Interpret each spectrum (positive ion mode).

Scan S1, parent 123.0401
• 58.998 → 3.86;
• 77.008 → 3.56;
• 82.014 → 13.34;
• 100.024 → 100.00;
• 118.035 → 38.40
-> Likely magnesium adduct ion: MgC4H7N2O+. Eluted at 0.2 min.

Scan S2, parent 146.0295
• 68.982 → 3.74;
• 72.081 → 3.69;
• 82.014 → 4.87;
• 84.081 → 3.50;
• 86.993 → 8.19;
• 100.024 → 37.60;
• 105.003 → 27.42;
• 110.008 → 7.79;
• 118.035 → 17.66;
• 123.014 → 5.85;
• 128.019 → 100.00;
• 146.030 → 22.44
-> Likely magnesium adduct ion: MgC3H8NO4+. Eluted at 0.2 min.

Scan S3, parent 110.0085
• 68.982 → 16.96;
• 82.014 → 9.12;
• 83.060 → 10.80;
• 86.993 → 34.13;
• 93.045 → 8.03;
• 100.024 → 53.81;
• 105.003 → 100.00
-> Likely magnesium adduct ion: MgC3H4NO2+. Eluted at 0.2 min.

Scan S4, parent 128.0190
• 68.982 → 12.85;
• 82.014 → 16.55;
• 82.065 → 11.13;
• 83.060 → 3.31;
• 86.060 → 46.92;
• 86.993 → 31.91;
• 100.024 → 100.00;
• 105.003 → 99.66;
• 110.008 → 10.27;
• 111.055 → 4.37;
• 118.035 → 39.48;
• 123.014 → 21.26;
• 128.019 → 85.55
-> Likely magnesium adduct ion: MgC3H6NO3+. Eluted at 0.3 min.

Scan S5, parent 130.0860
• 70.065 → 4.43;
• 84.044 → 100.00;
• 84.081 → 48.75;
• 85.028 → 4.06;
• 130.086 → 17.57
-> Tentatively Pipecolic acid, O=C(O)C1CCCCN1 (C6H11NO2, [M+H]+). Likely class: Carboxylic acids and derivatives. Eluted at 0.3 min.
Assigned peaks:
- 70.065: C4H8N+ (C2H4O2 lost)
- 84.044: C4H6NO+ (C2H6O lost)
- 84.081: C5H10N+ (CH2O2 lost)
- 85.028: C4H5O2+ (C2H7N lost)
- 130.086: C6H12NO2+ precursor
Chance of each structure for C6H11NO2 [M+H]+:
- Pipecolic acid, O=C(O)C1CCCCN1: 0.69
- something else: 0.31

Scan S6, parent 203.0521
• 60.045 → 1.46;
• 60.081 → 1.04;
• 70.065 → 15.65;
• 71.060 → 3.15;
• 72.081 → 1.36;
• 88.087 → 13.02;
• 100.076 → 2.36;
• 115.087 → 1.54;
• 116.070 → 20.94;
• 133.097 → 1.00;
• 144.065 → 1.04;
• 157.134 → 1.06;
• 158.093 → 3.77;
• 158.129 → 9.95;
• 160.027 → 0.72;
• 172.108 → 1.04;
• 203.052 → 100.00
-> By mass alone: 71.060 C3H7N2+. No confident formula. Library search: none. Eluted at 0.3 min.

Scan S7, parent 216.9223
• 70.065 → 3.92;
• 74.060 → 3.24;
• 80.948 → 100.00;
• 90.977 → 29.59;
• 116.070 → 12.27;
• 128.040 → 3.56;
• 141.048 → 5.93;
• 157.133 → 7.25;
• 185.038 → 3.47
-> Likely salt cluster ion: C2O2ClF3Na3+. Eluted at 0.3 min.

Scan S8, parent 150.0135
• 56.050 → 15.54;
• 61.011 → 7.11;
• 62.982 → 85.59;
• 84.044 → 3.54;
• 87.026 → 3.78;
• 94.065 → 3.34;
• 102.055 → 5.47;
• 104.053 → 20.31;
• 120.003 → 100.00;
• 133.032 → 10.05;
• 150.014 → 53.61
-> Neutral losses: CH2O to 120.003. No confident formula. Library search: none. Eluted at 0.3 min.

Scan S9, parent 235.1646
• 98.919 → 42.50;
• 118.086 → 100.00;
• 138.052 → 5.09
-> Ion formula probably C10H23N2O4+. Likely class: Carboxylic acids and derivatives. Eluted at 0.3 min.
Assigned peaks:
- 118.086: C5H12NO2+

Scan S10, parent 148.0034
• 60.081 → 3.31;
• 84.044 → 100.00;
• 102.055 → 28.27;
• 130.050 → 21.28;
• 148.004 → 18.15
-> Ion formula probably C2H7NNaO3S+. Another ion of the same compound would help confirm this. Much of the strong signal is not assigned to this ion. Eluted at 0.3 min.

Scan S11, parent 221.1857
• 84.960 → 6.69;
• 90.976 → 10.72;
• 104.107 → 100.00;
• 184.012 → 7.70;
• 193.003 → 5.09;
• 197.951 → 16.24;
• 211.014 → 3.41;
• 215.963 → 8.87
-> Ion formula probably C10H25N2O3+. Another ion of the same compound would help confirm this. Eluted at 0.3 min.
Assigned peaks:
- 104.107: C5H14NO+

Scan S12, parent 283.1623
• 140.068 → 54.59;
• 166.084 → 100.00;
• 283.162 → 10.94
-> Ion formula probably C12H24N2NaO4+. Another ion of the same compound would help confirm this. Eluted at 0.3 min.
Assigned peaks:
- 140.068: C5H11NNaO2+
- 166.084: C7H13NNaO2+
- 283.162: C12H24N2NaO4+ precursor

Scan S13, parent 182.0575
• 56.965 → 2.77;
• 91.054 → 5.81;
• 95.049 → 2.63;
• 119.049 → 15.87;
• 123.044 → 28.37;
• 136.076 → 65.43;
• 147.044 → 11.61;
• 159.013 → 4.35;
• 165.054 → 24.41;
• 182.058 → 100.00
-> Composition C10H9NNaO+; not identified further. Another ion of the same compound would help confirm this. Eluted at 0.3 min.

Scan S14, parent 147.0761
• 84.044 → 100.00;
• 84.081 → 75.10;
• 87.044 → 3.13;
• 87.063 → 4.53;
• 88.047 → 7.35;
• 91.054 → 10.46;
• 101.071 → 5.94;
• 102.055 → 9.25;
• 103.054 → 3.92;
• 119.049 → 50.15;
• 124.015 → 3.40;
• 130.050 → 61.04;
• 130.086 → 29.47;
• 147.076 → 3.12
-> Likely Glutamine, NC(=O)CCC(N)C(=O)O (C5H10N2O3, [M+H]+). Eluted at 0.3 min.

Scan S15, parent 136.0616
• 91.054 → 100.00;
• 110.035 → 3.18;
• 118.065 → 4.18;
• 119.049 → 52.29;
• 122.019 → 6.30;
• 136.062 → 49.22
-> Composition C5H6N5+; not identified further. Much of the strong signal is not assigned to this ion. Eluted at 0.4 min.

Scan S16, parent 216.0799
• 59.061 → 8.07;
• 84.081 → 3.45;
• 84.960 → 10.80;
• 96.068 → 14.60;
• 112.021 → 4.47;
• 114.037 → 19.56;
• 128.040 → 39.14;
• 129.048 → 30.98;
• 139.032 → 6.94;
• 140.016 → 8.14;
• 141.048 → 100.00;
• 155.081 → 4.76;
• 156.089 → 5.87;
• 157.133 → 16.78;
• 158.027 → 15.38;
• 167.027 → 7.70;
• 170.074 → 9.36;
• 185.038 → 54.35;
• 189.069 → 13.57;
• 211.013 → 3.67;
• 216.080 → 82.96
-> [M+H]+ of C8H13N3O2S; a weak lead is Ovothiol B, CNC(Cc1c(S)ncn1C)C(=O)O or something close to it. Likely class: Carboxylic acids and derivatives. Eluted at 0.4 min.
Assigned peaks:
- 59.061: C2H7N2+
- 112.021: C5H6NS+
- 114.037: C5H8NS+
- 129.048: C5H9N2S+ (C3H5NO2 lost)
- 139.032: C6H7N2S+ (C2H7NO2 lost)
- 140.016: C6H6NOS+ (C2H8N2O lost)
- 141.048: C6H9N2S+ (C2H5NO2 lost)
- 155.081: C7H11N2O2+ (CH3NS lost)
- 158.027: C6H8NO2S+ (C2H6N2 lost)
- 167.027: C7H7N2OS+ (CH7NO lost)
- 170.074: C7H12N3S+ (CH2O2 lost)
- 185.038: C7H9N2O2S+ (CH5N lost)
- 189.069: C7H13N2O2S+ (HCN lost)
- 216.080: C8H14N3O2S+ precursor
Chance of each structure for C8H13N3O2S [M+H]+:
- Ovothiol B, CNC(Cc1c(S)ncn1C)C(=O)O: 0.38
- something else: 0.62

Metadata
Source given for the study: environmental samples
Instrument: Q Exactive
Method: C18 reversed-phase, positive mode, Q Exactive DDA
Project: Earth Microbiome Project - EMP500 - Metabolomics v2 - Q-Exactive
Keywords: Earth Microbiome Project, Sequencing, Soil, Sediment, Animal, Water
